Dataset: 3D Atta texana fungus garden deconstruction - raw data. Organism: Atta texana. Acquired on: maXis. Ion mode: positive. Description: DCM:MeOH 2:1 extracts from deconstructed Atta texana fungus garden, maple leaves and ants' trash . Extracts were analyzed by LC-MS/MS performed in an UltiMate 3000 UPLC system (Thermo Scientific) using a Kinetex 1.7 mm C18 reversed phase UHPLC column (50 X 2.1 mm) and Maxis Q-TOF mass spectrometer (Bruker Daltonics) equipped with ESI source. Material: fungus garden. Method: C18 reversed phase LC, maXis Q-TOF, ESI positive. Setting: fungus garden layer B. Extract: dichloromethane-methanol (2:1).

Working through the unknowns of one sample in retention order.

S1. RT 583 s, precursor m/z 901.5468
strong (>30%): 533.2589 592.2676 [C37H38NO6+] 593.2765 [C35H37N4O5+] 594.2806 885.5484 901.5411 [C55H73N4O7+ precursor]
medium (5-30%): 325.1315 520.2415 [C29H34N3O6+] 534.2527 548.2702 [C40H36O2+•] 607.2573 [C35H35N4O6+] 609.2717 [C35H37N4O6+] 868.5228 869.5249 [C54H69N4O6+ (loss of CH4O)] 870.5231 883.5461 884.5422 886.5464
Result: Best ion formula, uncertain: C55H73N4O7+. This scan alone may not settle the call. Estimated probability 0.82.

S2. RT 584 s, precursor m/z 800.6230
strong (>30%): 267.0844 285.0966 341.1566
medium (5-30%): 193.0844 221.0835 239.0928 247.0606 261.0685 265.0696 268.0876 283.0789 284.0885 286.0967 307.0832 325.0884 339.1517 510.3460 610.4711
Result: No confident match or formula.

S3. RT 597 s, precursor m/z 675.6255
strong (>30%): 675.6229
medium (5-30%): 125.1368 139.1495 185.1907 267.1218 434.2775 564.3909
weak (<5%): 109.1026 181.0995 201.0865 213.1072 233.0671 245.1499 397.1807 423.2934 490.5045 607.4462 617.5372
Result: Best ion formula, uncertain: C42H84NaO4+. Another ion of the same compound would help confirm this.

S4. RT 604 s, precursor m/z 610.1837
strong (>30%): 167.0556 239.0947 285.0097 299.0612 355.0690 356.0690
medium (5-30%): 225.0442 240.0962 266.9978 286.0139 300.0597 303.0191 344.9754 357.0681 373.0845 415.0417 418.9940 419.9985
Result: Reads as siloxane background ion. Estimated probability 0.95.

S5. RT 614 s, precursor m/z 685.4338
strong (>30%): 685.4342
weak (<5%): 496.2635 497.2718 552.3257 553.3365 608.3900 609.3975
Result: Best ion formula, uncertain: C42H63NaO4P+. Another ion of the same compound would help confirm this.

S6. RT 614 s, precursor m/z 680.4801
strong (>30%): 495.2648 [C30H40O4P+ (loss of C12H27N)] 551.3267 [C34H48O4P+ (loss of C8H19N)] 607.3899 [C38H56O4P+ (loss of C4H11N)]
medium (5-30%): 439.2029 [C26H32O4P+] 496.2676 497.2745 552.3315 608.3918 609.3948 663.4524 [C42H64O4P+ (loss of NH3)] 664.4530
weak (<5%): 383.1409 440.2015 553.3318 665.4675
Result: Likely Tris(2,4-di-tert-butylphenyl)phosphate, CC(C)(C)c1ccc(OP(=O)(Oc2ccc(C(C)(C)C)cc2C(C)(C)C)Oc2ccc(C(C)(C)C)cc2C(C)(C)C)c(C(C)(C)C)c1 (C42H63O4P, [M+NH4]+). Class: Organic phosphoric acids and derivatives. Estimated probability 0.80.
Possible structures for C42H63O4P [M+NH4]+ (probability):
Tris(2,4-di-tert-butylphenyl)phosphate, CC(C)(C)c1ccc(OP(=O)(Oc2ccc(C(C)(C)C)cc2C(C)(C)C)Oc2ccc(C(C)(C)C)cc2C(C)(C)C)c(C(C)(C)C)c1: 80%
other: 20%

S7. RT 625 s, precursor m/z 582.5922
strong (>30%): 282.2794 [C18H36NO+] 299.3047 [C18H39N2O+]
medium (5-30%): 281.2953 [C18H37N2+] 283.2816 300.3086
weak (<5%): 537.5372 [C34H69N2O2+ (loss of C2H7N)] 538.5404
Result: Likely N-[2-(hexadecanoylamino)ethyl]octadecanamide, CCCCCCCCCCCCCCCCCC(=O)NCCNC(=O)CCCCCCCCCCCCCCC or a close isomer (C36H72N2O2, [M+NH4]+). Estimated probability 0.71.
Possible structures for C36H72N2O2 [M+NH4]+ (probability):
N-[2-(hexadecanoylamino)ethyl]octadecanamide, CCCCCCCCCCCCCCCCCC(=O)NCCNC(=O)CCCCCCCCCCCCCCC: 71%
other: 29%

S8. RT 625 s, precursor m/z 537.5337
strong (>30%): 282.2793 [C18H36NO+]
medium (5-30%): 281.2956 [C18H37N2+] 283.2821 299.3030
weak (<5%): 300.3087
Result: Tentatively N-[2-(hexadecanoylamino)ethyl]hexadecanamide, CCCCCCCCCCCCCCCC(=O)NCCNC(=O)CCCCCCCCCCCCCCC or a related isomer (C34H68N2O2, [M+H]+). Class: Fatty Acyls. Estimated probability 0.68.
Possible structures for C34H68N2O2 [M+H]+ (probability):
N-[2-(hexadecanoylamino)ethyl]hexadecanamide, CCCCCCCCCCCCCCCC(=O)NCCNC(=O)CCCCCCCCCCCCCCC: 68%
other: 32%

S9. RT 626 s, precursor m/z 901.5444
strong (>30%): 563.2299 [C33H31N4O5+] 607.2538 [C35H35N4O6+] 623.2501 [C35H35N4O7+] 624.2538 901.5505 [C55H73N4O7+ precursor]
medium (5-30%): 520.2539 547.2426 [C31H35N2O7+] 564.2375 [C35H34NO6+] 575.2354 591.2595 [C35H35N4O5+] 593.2484 606.2794 608.2598 622.2443 [C35H34N4O7+•] 625.2656 [C35H37N4O7+] 626.2725 635.2797 885.5425
Result: Best ion formula, uncertain: C55H73N4O7+. This scan alone may not settle the call. Estimated probability 0.71.

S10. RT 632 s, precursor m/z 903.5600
strong (>30%): 519.2390 520.2431 [C29H34N3O6+] 606.2828 [C38H40NO6+] 885.5522 [C55H73N4O6+ (loss of H2O)] 903.5587
medium (5-30%): 460.2265 [C32H30NO2+] 492.2486 [C28H34N3O5+] 521.2506 [C31H37O7+] 591.2612 [C35H35N4O5+] 592.2721 593.2744 [C35H37N4O5+] 606.2434 607.2867 609.2686 [C35H37N4O6+] 623.2467 [C35H35N4O7+] 625.2560 886.5515 901.5557
Result: Ion C55H75N4O7+, likely [M+H]+ of C55H74N4O7; structure open. This scan alone may not settle the call. Estimated probability 0.77.

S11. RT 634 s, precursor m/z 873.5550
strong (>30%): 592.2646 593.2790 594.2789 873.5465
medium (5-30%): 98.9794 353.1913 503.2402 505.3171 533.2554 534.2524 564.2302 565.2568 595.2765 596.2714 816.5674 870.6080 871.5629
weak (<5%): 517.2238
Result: Reads as siloxane background ion. This scan alone may not settle the call. Estimated probability 0.93.

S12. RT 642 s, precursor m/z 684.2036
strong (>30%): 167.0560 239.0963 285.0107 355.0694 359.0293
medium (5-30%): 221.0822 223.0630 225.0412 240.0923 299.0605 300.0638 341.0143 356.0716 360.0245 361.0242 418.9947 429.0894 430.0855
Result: Reads as siloxane background ion. Estimated probability 0.95.

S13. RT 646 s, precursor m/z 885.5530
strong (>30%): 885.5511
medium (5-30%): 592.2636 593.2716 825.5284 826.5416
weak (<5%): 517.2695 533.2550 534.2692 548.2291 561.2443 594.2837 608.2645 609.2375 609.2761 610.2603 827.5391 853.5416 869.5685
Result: Best ion formula, uncertain: C55H73N4O6+. This scan alone may not settle the call.

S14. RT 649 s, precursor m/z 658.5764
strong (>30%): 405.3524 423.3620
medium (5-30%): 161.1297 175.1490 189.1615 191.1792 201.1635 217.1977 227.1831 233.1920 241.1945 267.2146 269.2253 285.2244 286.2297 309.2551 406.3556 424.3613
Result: Best ion formula, uncertain: C42H76NO4+. This scan alone may not settle the call. Much of the strong signal is not assigned to this ion.

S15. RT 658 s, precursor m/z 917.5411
strong (>30%): 552.2332 [C29H34N3O8+] 607.2548 [C35H35N4O6+] 621.2411 639.2437 [C35H35N4O8+] 640.2488
medium (5-30%): 503.2444 517.2240 535.2246 [C33H31N2O5+] 536.2281 [C30H34NO8+] 553.2416 579.2177 595.2579 [C36H37NO7+•] 622.2377 641.2571 [C35H37N4O8+] 899.5325 [C55H71N4O7+ (loss of H2O)] 901.5444 902.5453 917.5421 [C55H73N4O8+ precursor]
Result: Best ion formula, uncertain: C55H73N4O8+. Estimated probability 0.59.

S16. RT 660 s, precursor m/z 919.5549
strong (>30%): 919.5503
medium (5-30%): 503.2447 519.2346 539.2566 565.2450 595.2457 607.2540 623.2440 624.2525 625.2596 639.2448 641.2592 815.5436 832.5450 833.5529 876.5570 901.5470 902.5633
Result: Losses from the precursor: H2O to 901.5470, C3H2O3 to 833.5529.

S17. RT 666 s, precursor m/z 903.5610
strong (>30%): 605.2368 [C35H33N4O6+] 606.2390 607.2504 623.2477 [C35H35N4O7+] 885.5450 903.5603 [C55H75N4O7+ precursor]
medium (5-30%): 519.2364 545.2191 [C33H29N4O4+] 547.2275 573.2078 591.2581 [C35H35N4O5+] 608.2558 609.2614 624.2447 625.2634 [C35H37N4O7+] 854.5284 886.5465 887.5651
Result: Best ion formula, uncertain: C55H75N4O7+. Estimated probability 0.51.
Possible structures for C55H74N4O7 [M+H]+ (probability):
C=Cc1c(C)c2cc3nc(c4c5[nH]c(cc6nc(cc1[nH]2)C(C=O)=C6CC)c(C)c5C(=O)C4(O)C(=O)OC)C(CCC(=O)OCCC(C)CCCC(C)CCCC(C)CCCC(C)C)C3C (in silico): 10%
other: 90%

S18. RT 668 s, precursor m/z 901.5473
strong (>30%): 605.2390 [C35H33N4O6+] 606.2414
medium (5-30%): 545.2199 [C33H29N4O4+] 562.2217 [C35H32NO6+] 563.2254 573.2173 607.2465 622.2449 623.2480 [C35H35N4O7+] 624.2545 [C35H36N4O7+•]
weak (<5%): 519.2504 546.2211 561.2319 574.2209 591.2621 608.2599 625.2649 886.5577
Result: Tentatively C=Cc1c(C)c2cc3nc(c4c5[nH]c(cc6nc(cc1[nH]2)C(C=O)=C6CC)c(C)c5C(=O)C4(O)C(=O)OC)C(CCC(=O)OCC=C(C)CCCC(C)CCCC(C)CCCC(C)C)C3C or a related isomer (C55H72N4O7, [M+H]+). Class: Tetrapyrroles and derivatives. Estimated probability 0.51.
Possible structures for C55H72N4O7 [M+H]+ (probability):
C=Cc1c(C)c2cc3nc(c4c5[nH]c(cc6nc(cc1[nH]2)C(C=O)=C6CC)c(C)c5C(=O)C4(O)C(=O)OC)C(CCC(=O)OCC=C(C)CCCC(C)CCCC(C)CCCC(C)C)C3C: 51%
other: 49%

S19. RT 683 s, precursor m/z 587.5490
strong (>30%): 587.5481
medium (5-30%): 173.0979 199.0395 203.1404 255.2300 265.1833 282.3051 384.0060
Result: The ion is C36H72N2NaO2+. Another ion of the same compound would help confirm this.

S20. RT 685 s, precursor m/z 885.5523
strong (>30%): 547.2336 [C33H31N4O4+] 607.2545 [C35H35N4O6+] 608.2587
medium (5-30%): 548.2383 549.2438 579.2593 [C34H35N4O5+] 606.2474 [C35H34N4O6+•] 609.2645 857.5616 885.5499 [C55H73N4O6+ precursor]
weak (<5%): 550.2537 580.2626 610.2690
Result: Ion C55H73N4O6+, likely [M+H]+ of C55H72N4O6; structure open. Class: Tetrapyrroles and derivatives. Estimated probability 0.90.
Possible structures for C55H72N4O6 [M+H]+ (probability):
C=CC1=C(C)C2=NC1=CC1=NC(=C(CC)C1=CO)C=c1[nH]c3c(c1C)C(=O)C(C(=O)OC)C=3C1=NC(=C2)C(C)C1CCC(=O)OCC=C(C)CCCC(C)CCCC(C)CCCC(C)C: 30%
C=CC1=C(C)C2=NC1=CC1=NC(=CC3=NC4=C(C5=NC(=C2)C(C)C5CCC(=O)OCC=C(C)CCCC(C)CCCC(C)CCCC(C)C)C(O)(C(=O)OC)C(=O)C4=C3C)C(CC)=C1C: 7%
C=CC1=C2C=C3N=C(C=c4[nH]c5c(c4C)C(=O)C(C(=O)OC)C=5C4=NC(=CC(=N2)C1=CO)C(C)C4CCC(=O)OCC=C(C)CCCC(C)CCCC(C)CCCC(C)C)C(CC)=C3C: 4%
other: 59%

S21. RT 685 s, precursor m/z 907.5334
strong (>30%): 553.2205 554.2253
medium (5-30%): 555.2298 597.2130 [C34H30N4NaO5+] 629.2375 630.2394 907.5361 [C55H72N4NaO6+ precursor]
weak (<5%): 598.2141 628.2288 631.2412
Result: Best ion formula, uncertain: C55H72N4NaO6+. Estimated probability 0.51.
Possible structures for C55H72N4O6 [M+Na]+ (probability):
Pheophytin-b, C=Cc1c(C)c2cc3nc(c4c5[nH]c(cc6nc(cc1[nH]2)C(C=O)=C6CC)c(C)c5C(=O)C4C(=O)OC)C(CCC(=O)OCC=C(C)CCCC(C)CCCC(C)CCCC(C)C)C3C: 13%
other: 87%

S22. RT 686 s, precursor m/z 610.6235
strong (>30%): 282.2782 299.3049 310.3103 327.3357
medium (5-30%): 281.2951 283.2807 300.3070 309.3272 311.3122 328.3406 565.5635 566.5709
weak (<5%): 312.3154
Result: Ranked ion formulas (unconfirmed): C38H80N3O2+ (71% of fragment height). If right, neutral C38H79N3O2, [M+H]+. If C38H80N3O2+: assigned ions: 565.5635 C36H73N2O2+, 327.3357 C20H43N2O+, 310.3103 C20H40NO+, 309.3272 C20H41N2+, 299.3049 C18H39N2O+, 282.2782 C18H36NO+, 281.2951 C18H37N2+.

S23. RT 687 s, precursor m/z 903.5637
strong (>30%): 553.2199 [C34H33O7+] 629.2354
medium (5-30%): 448.2302 536.2377 [C29H34N3O7+] 537.2507 [C32H33N4O4+] 538.2433 549.2515 [C33H33N4O4+] 554.2134 [C31H30N4O6+•] 569.2224 576.3240 [C37H42N3O3+] 597.2159 607.2512 608.2637 [C37H38NO7+] 609.2602 [C36H37N2O7+] 625.2593 886.5675 887.5687 888.5361
Result: Best ion formula, uncertain: C55H75N4O7+. Class: Tetrapyrroles and derivatives. This scan alone may not settle the call. Estimated probability 0.70.

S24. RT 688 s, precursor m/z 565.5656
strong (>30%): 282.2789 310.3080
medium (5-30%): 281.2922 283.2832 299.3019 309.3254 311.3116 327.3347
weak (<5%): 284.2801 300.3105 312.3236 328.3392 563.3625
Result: The ion is C36H73N2O2+. This scan alone may not settle the call.

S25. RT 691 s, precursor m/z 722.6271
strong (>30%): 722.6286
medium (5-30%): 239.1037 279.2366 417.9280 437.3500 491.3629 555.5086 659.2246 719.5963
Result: The ion is C42H85NNaO6+. Another ion of the same compound would help confirm this.
